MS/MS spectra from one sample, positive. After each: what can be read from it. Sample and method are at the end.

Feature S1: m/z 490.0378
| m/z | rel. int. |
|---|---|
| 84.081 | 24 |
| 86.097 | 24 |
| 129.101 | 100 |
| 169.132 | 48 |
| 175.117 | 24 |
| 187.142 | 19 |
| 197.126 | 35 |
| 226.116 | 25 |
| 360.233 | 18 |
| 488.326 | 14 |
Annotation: Small ions: 86.097 C5H12N+, 84.081 C5H10N+. Possible markers: 86.097 (leucine or isoleucine immonium), 84.081 (lysine or pipecolate immonium). Eluted at 3.7 min.

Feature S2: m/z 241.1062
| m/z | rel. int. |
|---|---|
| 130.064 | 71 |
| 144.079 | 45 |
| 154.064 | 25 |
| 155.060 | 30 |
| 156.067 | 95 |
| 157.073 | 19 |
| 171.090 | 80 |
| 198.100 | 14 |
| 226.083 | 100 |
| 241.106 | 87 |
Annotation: Tentative formulas, best first: C11H14N4NaO+, score 0.15. Mass differences fit HNCO to 198.100. Eluted at 3.7 min.

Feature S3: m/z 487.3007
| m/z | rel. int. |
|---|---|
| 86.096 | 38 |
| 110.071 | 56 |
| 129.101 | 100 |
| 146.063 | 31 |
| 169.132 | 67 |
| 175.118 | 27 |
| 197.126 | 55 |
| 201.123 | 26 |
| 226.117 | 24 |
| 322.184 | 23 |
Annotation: Small ions: 110.071 C5H8N3+, 86.096 C5H12N+. Possible markers: 110.071 (histidine immonium). Eluted at 3.7 min.

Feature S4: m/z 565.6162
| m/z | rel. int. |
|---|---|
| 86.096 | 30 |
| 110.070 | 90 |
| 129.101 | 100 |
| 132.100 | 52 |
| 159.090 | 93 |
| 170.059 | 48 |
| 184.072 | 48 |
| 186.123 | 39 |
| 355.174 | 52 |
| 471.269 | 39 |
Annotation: Small ions: 86.096 C5H12N+. Eluted at 3.7 min.

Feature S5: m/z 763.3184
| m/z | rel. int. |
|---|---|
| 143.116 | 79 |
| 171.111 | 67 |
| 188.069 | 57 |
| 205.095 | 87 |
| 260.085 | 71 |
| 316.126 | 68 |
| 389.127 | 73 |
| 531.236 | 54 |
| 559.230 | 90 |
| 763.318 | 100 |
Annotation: No confident match or formula. Eluted at 3.8 min.

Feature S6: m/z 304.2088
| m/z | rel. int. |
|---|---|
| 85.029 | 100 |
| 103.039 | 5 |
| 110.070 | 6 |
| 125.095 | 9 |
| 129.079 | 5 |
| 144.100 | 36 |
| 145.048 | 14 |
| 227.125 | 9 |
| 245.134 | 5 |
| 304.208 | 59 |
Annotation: Small ions: 103.039 C4H7O3+, 85.029 C4H5O2+. Eluted at 3.8 min.

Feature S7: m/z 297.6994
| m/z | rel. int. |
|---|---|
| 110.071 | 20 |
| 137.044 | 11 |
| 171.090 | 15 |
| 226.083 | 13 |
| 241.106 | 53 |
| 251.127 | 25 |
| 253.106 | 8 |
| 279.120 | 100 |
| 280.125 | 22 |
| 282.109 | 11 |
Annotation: No confident match or formula. Eluted at 3.8 min.

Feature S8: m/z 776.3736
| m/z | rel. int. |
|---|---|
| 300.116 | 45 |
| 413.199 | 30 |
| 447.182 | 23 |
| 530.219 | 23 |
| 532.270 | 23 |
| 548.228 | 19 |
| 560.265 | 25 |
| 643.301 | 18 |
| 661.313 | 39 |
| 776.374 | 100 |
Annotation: No confident match or formula. Eluted at 3.8 min.

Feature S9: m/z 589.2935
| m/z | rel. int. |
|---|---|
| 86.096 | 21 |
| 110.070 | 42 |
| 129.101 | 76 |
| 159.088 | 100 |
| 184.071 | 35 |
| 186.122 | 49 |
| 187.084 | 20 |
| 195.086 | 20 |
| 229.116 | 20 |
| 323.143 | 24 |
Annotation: Small ions: 86.096 C5H12N+. Eluted at 3.8 min.

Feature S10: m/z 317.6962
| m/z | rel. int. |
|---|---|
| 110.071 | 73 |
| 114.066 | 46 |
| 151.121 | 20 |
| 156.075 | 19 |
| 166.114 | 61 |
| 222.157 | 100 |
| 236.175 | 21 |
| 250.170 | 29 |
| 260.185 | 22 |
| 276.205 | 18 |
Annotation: Small ions: 114.066 C4H8N3O+, 110.071 C5H8N3+. Possible markers: 110.071 (histidine immonium). Eluted at 3.8 min.

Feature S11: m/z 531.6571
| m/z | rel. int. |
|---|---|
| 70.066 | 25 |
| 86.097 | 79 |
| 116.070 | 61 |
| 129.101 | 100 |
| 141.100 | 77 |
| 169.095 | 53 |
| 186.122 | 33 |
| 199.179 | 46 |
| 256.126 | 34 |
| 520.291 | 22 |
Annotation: Small ions: 86.097 C5H12N+, 70.066 C4H8N+. Possible markers: 70.066 (proline immonium). Eluted at 3.8 min.

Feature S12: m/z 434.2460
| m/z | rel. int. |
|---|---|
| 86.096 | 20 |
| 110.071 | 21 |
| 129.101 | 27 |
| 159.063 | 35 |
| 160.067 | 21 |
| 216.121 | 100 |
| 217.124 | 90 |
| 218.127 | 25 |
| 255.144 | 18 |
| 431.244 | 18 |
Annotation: Small ions: 110.071 C5H8N3+, 86.096 C5H12N+. Possible markers: 110.071 (histidine immonium). Eluted at 3.9 min.

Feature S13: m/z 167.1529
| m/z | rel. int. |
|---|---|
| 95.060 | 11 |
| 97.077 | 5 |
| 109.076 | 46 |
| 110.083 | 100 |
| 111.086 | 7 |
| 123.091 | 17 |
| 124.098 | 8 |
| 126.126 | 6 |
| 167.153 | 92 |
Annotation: Small ions: 123.091 C7H11N2+, 109.076 C6H9N2+. Eluted at 3.9 min.

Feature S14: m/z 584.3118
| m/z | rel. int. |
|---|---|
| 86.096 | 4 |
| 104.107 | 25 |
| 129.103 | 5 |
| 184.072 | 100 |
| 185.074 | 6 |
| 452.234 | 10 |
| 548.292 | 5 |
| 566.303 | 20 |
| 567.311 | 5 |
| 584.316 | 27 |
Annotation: Mass differences fit H2O to 566.303. Small ions: 104.107 C5H14NO+. Possible markers: 104.107 (choline). Eluted at 3.9 min.

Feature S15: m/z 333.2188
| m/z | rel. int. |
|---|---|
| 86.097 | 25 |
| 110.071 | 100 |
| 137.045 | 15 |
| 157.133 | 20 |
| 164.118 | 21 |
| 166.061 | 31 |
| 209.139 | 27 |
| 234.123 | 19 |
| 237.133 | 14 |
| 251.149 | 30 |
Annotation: Small ions: 110.071 C5H8N3+, 86.097 C5H12N+. Possible markers: 110.071 (histidine immonium). Eluted at 3.9 min.

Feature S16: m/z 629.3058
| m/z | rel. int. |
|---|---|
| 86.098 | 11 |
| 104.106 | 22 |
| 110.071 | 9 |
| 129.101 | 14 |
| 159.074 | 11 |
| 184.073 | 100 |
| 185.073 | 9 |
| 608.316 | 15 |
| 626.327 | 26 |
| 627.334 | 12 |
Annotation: Small ions: 110.071 C5H8N3+, 86.098 C5H12N+. Eluted at 3.9 min.

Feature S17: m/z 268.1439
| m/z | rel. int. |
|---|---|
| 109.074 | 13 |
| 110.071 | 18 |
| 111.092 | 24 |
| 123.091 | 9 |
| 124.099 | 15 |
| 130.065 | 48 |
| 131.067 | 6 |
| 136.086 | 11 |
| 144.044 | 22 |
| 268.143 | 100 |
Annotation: Tentative formulas, best first: C16H18N3O+, score 0.31. Small ions: 130.065 C9H8N+, 111.092 C6H11N2+, 110.071 C5H8N3+. Possible markers: 130.065 (indole methylene), 110.071 (histidine immonium). Eluted at 4.0 min.

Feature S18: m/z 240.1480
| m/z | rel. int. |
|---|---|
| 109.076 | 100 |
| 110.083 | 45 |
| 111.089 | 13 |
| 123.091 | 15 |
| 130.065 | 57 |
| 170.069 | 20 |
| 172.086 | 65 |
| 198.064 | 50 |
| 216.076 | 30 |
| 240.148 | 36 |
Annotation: Mass differences fit C5H8 to 172.086. Small ions: 130.065 C9H8N+, 123.091 C7H11N2+, 109.076 C6H9N2+. Possible markers: 130.065 (indole methylene). Eluted at 4.0 min.

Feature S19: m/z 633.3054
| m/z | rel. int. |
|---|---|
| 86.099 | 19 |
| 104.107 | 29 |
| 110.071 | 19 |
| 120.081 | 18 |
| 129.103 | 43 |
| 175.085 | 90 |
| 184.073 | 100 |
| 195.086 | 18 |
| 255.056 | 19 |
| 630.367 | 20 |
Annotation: Small ions: 120.081 C8H10N+, 110.071 C5H8N3+, 104.107 C5H14NO+. Possible markers: 120.081 (phenylalanine immonium), 110.071 (histidine immonium), 104.107 (choline). Eluted at 4.0 min.

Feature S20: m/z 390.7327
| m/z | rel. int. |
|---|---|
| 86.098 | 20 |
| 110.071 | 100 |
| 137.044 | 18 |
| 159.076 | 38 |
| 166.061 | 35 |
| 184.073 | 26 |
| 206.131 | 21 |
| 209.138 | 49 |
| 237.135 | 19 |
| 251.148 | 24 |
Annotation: Small ions: 110.071 C5H8N3+. Possible markers: 110.071 (histidine immonium). Eluted at 4.1 min.

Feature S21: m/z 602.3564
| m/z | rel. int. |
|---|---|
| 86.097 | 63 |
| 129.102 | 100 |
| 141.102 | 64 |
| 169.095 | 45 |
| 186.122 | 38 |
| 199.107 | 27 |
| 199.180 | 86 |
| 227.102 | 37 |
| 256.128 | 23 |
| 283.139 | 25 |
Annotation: Small ions: 86.097 C5H12N+. Eluted at 4.1 min.

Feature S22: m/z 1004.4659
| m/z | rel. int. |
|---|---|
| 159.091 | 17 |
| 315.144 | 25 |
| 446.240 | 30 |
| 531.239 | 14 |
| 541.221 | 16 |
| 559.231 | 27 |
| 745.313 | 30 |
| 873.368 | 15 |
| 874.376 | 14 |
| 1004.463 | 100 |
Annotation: Unassigned. Eluted at 4.2 min.

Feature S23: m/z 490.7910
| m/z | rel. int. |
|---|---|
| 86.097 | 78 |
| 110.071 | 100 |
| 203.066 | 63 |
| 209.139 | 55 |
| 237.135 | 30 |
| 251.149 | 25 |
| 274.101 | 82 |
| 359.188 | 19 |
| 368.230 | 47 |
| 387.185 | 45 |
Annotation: Small ions: 110.071 C5H8N3+, 86.097 C5H12N+. Possible markers: 110.071 (histidine immonium). Eluted at 4.3 min.

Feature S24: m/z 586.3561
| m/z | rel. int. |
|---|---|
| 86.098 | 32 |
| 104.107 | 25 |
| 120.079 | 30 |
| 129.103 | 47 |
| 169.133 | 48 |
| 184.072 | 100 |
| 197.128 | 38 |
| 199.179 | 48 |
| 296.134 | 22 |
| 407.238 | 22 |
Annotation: Small ions: 129.103 C6H13N2O+, 104.107 C5H14NO+. Possible markers: 104.107 (choline). Eluted at 4.3 min.

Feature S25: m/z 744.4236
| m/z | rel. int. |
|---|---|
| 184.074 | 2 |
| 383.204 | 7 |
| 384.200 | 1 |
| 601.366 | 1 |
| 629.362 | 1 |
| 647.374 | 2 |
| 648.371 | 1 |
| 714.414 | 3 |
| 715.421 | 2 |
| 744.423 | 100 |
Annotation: Mass differences fit CH2O to 714.414. Eluted at 4.3 min.

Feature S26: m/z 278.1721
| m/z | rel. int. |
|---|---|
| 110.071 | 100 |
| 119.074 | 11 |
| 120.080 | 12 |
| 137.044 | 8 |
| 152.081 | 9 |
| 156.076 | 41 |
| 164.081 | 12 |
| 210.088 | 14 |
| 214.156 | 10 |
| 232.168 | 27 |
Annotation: Mass differences fit CH2O2 to 232.168, CH2O2 + H2O to 214.156. Eluted at 4.4 min.

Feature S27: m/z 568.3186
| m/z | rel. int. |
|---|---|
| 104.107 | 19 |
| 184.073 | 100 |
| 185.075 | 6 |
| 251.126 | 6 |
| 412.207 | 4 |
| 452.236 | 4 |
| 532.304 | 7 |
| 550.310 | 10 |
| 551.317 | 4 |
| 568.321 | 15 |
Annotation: Mass differences fit H2O to 550.310. Small ions: 104.107 C5H14NO+. Possible markers: 104.107 (choline). Eluted at 4.4 min.

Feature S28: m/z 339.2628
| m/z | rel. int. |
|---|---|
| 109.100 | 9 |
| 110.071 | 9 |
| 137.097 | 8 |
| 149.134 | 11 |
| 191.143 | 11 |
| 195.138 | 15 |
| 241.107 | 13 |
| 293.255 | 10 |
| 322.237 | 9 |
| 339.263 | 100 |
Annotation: Mass differences fit NH3 to 322.237. Small ions: 137.097 C9H13O+, 110.071 C5H8N3+. Possible markers: 110.071 (histidine immonium). Eluted at 4.4 min.

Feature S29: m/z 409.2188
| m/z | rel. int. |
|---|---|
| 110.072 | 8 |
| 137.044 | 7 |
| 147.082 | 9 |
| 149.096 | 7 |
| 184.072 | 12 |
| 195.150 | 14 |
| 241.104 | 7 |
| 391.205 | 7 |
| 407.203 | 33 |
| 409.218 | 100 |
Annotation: No annotation. Eluted at 4.4 min.

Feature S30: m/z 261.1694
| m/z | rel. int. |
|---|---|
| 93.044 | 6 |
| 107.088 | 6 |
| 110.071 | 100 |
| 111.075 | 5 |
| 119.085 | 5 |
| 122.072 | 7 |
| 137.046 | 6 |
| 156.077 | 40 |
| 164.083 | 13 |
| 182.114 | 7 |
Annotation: Small ions: 110.071 C5H8N3+. Possible markers: 110.071 (histidine immonium). Eluted at 4.4 min.

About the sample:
Source given for the study: food metagenome
Mass spectrometer: maXis
This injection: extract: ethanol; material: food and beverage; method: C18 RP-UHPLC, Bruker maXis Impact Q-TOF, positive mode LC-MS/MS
Data set: Global Foodomics dataset 3500
Repository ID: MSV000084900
